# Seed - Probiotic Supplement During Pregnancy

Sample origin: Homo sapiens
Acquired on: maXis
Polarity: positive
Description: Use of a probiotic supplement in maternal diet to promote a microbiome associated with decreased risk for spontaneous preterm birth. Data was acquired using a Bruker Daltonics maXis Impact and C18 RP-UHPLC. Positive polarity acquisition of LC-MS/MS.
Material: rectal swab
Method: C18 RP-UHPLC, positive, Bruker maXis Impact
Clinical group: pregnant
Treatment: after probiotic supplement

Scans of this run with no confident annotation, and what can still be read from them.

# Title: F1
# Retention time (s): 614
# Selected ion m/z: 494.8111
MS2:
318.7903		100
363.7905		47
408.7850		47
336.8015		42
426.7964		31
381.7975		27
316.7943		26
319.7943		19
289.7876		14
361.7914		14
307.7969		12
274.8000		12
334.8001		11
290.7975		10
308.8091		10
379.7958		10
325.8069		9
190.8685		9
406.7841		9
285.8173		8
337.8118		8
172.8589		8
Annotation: Reads as inorganic or metal-containing ion. Estimated probability 0.80.

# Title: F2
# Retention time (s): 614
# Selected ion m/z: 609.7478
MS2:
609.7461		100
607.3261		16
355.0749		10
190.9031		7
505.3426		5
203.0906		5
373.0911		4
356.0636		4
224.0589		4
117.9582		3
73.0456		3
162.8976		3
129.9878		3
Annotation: Reads as siloxane background ion. A better scan would help confirm this. Estimated probability 0.93.

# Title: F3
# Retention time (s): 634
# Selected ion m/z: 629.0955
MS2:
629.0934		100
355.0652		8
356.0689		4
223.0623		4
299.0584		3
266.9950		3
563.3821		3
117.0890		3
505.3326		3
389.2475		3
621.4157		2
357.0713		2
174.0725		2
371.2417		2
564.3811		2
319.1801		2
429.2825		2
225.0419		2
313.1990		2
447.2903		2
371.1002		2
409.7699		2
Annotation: Reads as siloxane background ion. A better scan would help confirm this. Estimated probability 0.93.

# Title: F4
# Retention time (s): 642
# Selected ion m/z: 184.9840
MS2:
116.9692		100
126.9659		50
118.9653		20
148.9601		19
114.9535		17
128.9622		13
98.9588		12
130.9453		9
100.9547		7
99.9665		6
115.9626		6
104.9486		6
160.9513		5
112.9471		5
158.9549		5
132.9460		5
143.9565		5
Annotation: Reads as inorganic or metal-containing ion. Estimated probability 0.80.

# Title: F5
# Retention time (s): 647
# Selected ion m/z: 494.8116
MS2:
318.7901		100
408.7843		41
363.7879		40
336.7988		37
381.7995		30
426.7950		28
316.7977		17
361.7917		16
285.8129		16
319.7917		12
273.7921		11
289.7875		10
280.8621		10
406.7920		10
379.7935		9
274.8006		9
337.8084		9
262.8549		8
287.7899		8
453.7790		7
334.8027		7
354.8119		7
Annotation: Reads as inorganic or metal-containing ion. Estimated probability 0.80.

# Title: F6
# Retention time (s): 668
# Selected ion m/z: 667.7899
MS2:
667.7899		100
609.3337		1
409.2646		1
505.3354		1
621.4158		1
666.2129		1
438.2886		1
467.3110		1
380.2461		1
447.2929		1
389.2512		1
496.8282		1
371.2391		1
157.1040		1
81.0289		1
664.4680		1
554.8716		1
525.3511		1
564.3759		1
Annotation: Reads as inorganic or metal-containing ion. A better scan would help confirm this. Estimated probability 0.63.

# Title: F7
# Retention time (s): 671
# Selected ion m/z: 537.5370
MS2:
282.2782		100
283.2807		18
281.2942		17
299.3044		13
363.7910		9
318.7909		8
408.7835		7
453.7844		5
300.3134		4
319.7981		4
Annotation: [M+H]+ of C34H68N2O2; a weak lead is N-[2-(hexadecanoylamino)ethyl]hexadecanamide, CCCCCCCCCCCCCCCC(=O)NCCNC(=O)CCCCCCCCCCCCCCC or something close to it. Estimated probability 0.66.
Annotated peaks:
299.3044 C18H39N2O+
282.2782 C18H36NO+
281.2942 C18H37N2+
Chance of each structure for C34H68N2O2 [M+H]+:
66% N-[2-(hexadecanoylamino)ethyl]hexadecanamide, CCCCCCCCCCCCCCCC(=O)NCCNC(=O)CCCCCCCCCCCCCCC
34% none of these

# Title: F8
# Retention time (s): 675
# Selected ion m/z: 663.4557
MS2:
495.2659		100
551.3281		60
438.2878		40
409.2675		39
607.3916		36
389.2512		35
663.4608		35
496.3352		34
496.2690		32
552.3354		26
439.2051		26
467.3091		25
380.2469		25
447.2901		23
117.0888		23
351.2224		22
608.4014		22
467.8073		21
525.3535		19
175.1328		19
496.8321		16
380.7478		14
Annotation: [M+H]+ of C42H63O4P, probably Tris(2,4-di-tert-butylphenyl)phosphate, CC(C)(C)c1ccc(OP(=O)(Oc2ccc(C(C)(C)C)cc2C(C)(C)C)Oc2ccc(C(C)(C)C)cc2C(C)(C)C)c(C(C)(C)C)c1. Estimated probability 0.79.
Annotated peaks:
663.4608 C42H64O4P+ precursor
607.3916 C38H56O4P+ (C4H8 lost)
551.3281 C34H48O4P+
525.3535 C33H50O3P+
495.2659 C30H40O4P+
439.2051 C26H32O4P+
Chance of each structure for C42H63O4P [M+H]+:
79% Tris(2,4-di-tert-butylphenyl)phosphate, CC(C)(C)c1ccc(OP(=O)(Oc2ccc(C(C)(C)C)cc2C(C)(C)C)Oc2ccc(C(C)(C)C)cc2C(C)(C)C)c(C(C)(C)C)c1
21% none of these
